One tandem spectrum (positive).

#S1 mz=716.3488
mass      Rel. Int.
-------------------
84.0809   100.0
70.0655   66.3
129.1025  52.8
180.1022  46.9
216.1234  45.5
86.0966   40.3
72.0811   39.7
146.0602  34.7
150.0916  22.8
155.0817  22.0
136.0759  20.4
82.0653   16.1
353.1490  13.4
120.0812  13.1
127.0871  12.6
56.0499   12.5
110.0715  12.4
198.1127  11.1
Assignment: Small ions: 155.0817 C7H11N2O2+, 150.0916 C9H12NO+, 136.0759 C8H10NO+, 129.1025 C6H13N2O+, 127.0871 C6H11N2O+, 120.0812 C8H10N+, 110.0715 C5H8N3+, 86.0966 C5H12N+, 84.0809 C5H10N+, 82.0653 C5H8N+, 72.0811 C4H10N+, 70.0655 C4H8N+, 56.0499 C3H6N+. Eluted at 2.4 min.
